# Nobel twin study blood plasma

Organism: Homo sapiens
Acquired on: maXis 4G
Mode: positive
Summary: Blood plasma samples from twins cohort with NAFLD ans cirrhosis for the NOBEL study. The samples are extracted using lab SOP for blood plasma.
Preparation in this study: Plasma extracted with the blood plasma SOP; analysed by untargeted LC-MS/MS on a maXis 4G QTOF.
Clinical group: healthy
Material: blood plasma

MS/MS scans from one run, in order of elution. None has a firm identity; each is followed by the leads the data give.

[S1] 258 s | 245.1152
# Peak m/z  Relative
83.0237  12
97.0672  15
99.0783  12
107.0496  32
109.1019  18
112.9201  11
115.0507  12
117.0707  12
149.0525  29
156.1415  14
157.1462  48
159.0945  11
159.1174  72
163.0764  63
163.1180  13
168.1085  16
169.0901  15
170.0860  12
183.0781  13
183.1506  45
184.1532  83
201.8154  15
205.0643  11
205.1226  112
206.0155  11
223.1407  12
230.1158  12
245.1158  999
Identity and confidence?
Ion formula probably C13H18NaO3+.

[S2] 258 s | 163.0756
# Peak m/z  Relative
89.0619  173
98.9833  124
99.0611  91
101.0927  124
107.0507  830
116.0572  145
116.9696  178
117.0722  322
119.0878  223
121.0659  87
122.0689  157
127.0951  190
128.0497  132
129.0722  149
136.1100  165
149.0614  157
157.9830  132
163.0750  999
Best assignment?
Ion formula probably C10H11O2+. Some main peaks are unassigned, so the spectrum may be mixed.

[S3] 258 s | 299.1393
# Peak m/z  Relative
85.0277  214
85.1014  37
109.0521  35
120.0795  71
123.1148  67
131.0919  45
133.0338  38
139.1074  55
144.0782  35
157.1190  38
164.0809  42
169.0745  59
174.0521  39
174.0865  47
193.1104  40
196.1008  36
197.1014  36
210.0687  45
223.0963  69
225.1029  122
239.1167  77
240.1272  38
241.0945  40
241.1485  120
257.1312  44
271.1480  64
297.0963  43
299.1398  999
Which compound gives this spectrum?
Ion formula probably C17H19N2O3+.

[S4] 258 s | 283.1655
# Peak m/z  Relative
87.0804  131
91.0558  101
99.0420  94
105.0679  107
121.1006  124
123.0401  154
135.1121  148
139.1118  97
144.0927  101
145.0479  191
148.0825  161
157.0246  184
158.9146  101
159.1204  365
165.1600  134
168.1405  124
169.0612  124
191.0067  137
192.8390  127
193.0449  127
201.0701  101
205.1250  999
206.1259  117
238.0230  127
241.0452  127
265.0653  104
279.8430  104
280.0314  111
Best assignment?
Ion formula probably C14H23N2O4+. A better scan would help confirm this. Some main peaks are unassigned, so the spectrum may be mixed.

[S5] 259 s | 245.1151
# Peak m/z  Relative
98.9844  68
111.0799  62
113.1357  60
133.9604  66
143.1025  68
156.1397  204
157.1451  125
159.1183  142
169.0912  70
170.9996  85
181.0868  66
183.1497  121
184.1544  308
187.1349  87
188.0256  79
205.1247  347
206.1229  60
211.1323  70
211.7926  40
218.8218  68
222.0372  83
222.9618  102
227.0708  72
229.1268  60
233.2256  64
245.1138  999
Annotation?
Composition C13H18NaO3+; not identified further. This ion alone may not settle the call. Some main peaks are unassigned, so the spectrum may be mixed.

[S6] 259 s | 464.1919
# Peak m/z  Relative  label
97.0644  34
102.0972  38
111.0263  43
115.0553  36
117.0730  39
132.0590  34
155.0150  40
160.0516  61
174.8619  40
175.0757  40  C11H11O2+
203.0705  207  C12H11O3+
204.0749  37
213.1184  41
215.0632  41
215.1309  47
288.1603  999  C17H22NO3+
289.1683  205  C17H23NO3+•
290.1678  180
300.1620  41
331.1117  36
343.0031  47
351.0475  36
356.9904  41
428.0663  47
430.2885  40
461.2479  40
462.1425  44
464.1872  110  precursor
What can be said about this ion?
Ion formula probably C23H30NO9+. Confidence 0.79.
Ranked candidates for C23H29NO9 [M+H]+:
CN1CCC23c4c5ccc(O)c4OC2C(OC2OC(C(=O)O)C(O)C(O)C2O)CCC3C1C5, p=14%
COc1ccc2c3c1OC1CC(OC4OC(C(=O)O)C(O)C(O)C4O)C=CC31CCN(C)C2, p=3%
none of these, p=83%

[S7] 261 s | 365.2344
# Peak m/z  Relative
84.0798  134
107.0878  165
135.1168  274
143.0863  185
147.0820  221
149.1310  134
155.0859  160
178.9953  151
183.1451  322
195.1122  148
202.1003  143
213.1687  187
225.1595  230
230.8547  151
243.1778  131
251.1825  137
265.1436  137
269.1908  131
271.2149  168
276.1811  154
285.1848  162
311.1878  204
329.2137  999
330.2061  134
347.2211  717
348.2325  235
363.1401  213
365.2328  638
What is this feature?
Mass differences fit 2 H2O to 329.2137. Low-mass fragments fit 155.0859 C12H11+, 135.1168 C10H15+.

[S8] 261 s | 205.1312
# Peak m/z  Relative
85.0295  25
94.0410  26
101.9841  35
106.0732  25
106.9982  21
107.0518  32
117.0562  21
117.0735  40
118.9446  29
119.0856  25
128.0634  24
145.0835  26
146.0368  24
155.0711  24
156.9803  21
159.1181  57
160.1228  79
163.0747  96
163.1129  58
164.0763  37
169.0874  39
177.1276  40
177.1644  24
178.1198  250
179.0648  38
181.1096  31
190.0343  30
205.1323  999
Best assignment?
Composition C10H18N2NaO+; not identified further. This ion alone may not settle the call.

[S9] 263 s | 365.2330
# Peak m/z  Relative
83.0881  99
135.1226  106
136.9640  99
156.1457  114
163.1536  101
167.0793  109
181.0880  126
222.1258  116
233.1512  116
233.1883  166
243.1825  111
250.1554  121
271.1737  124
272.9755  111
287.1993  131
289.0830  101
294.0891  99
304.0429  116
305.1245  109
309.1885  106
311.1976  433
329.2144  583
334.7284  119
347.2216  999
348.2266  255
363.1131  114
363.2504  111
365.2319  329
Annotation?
Tentatively Tetrahydrocortisone, CC12CCC(O)CC1CCC1C2C(=O)CC2(C)C1CCC2(O)C(=O)CO (C21H32O5, [M+H]+).

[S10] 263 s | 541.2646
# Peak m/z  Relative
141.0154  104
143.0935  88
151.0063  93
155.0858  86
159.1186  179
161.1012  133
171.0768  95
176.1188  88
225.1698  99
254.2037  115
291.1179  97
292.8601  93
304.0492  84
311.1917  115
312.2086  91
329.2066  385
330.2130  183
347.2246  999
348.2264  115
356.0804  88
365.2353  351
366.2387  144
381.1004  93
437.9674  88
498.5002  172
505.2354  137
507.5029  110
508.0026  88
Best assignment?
Composition C27H41O11+; not identified further. A better scan would help confirm this.

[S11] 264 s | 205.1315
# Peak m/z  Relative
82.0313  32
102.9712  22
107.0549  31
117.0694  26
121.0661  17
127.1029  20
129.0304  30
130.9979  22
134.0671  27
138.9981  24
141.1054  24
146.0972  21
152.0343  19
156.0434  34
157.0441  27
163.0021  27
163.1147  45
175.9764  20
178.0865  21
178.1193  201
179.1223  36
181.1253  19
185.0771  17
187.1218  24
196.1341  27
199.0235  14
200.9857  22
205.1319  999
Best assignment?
Composition C10H18N2NaO+; not identified further. This ion alone may not settle the call.

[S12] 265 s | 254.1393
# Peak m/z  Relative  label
107.0472  90
115.0550  59  C9H7+
117.0710  122
123.0382  32
128.0611  46
145.0995  274
147.1064  51
152.9713  35
155.0868  32
159.0154  32
159.0765  34
163.0739  241
173.0965  63  C12H13O+
175.0025  33
185.1257  32
190.1182  35
191.1064  999  C12H15O2+
192.1117  108
193.0424  50
196.9816  39
207.0378  35
218.1153  34
219.1014  472  C13H15O3+
220.1027  77
235.0070  68
235.0972  36
237.1047  39
254.1397  493  precursor
What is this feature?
Likely Ibuprofen carboxy acid, CC(Cc1ccc(C(C)C(=O)O)cc1)C(=O)O (C13H16O4, [M+NH4]+). A better scan would help confirm this. Confidence 0.76.
Ranked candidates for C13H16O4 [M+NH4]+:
Ibuprofen carboxy acid, CC(Cc1ccc(C(C)C(=O)O)cc1)C(=O)O, p=76%
none of these, p=24%

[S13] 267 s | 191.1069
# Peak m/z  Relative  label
91.0523  114
98.0677  31
105.0706  85  C8H9+
107.0470  110
112.9939  26
115.0563  59
116.0575  53
117.0698  461  C9H9+
118.0762  64
119.0870  73
121.9668  28
130.0789  51
132.9221  31
143.0844  26
145.1022  972  C11H13+
146.1008  75
147.1042  59
156.0417  55
156.0645  31
159.0278  26
163.0051  31
163.0748  514  C10H11O2+
164.0784  105
165.0445  31
168.0188  33
168.0690  32
188.8009  28
191.1073  999  precursor
What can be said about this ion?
C12H15O2+; most likely C12H14O2 as [M+H]+. No structure assigned. A better scan would help confirm this. Confidence 0.73.

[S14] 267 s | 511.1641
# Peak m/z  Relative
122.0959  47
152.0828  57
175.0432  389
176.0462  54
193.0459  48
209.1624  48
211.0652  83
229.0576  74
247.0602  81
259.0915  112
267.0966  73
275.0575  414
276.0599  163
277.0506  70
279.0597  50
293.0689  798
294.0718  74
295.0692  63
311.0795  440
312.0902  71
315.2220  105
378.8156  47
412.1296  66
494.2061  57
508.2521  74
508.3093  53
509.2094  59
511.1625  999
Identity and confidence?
Low-mass fragments fit 122.0959 C8H12N+.

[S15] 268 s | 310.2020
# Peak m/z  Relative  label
79.0554  36
81.0690  31  C6H9+
85.0283  569  C4H5O2+
86.0305  53
95.0851  19
98.9863  12
101.0595  14
107.0458  27
110.0958  12
111.0463  21
121.1012  106  C9H13+
122.1031  13
139.1067  15
144.1015  26  C7H14NO2+
149.0931  73
150.1059  16
162.0456  12
162.1307  13
167.1074  14
181.1249  13
191.0534  12
234.0928  19
249.0435  16
251.1329  75
255.0394  12
267.0993  14
285.1117  17
310.2027  999  precursor
What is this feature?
Composition C17H28NO4+; not identified further. A better scan would help confirm this. Confidence 0.97.

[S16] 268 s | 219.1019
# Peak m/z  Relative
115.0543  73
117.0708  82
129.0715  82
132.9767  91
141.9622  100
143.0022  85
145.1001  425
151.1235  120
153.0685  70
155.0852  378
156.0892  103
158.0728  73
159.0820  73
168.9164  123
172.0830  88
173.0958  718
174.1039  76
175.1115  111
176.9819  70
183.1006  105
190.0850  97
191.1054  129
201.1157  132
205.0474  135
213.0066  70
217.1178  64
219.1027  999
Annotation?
Composition C13H15O3+; not identified further.

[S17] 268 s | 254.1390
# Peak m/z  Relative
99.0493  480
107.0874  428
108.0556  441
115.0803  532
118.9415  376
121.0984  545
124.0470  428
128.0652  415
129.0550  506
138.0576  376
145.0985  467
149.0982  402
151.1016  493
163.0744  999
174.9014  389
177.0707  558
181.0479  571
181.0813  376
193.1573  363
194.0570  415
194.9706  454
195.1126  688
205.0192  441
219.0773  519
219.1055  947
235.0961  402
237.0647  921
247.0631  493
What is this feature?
Ion formula probably C13H20NO4+. Some main peaks are unassigned, so the spectrum may be mixed.

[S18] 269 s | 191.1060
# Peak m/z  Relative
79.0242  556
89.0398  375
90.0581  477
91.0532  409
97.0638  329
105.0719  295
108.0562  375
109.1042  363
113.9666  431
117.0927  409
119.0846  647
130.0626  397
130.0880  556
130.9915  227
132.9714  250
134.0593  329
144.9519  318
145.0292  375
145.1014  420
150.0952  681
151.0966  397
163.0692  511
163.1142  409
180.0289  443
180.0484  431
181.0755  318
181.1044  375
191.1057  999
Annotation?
Ion formula probably C12H15O2+. A better scan would help confirm this. Some main peaks are unassigned, so the spectrum may be mixed.

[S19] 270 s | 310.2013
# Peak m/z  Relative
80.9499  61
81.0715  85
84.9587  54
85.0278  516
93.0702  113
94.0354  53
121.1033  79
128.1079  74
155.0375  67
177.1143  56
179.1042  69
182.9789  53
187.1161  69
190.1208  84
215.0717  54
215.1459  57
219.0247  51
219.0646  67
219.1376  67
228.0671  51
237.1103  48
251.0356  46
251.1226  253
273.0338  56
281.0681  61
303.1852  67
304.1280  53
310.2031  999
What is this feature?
Composition C17H28NO4+; not identified further.
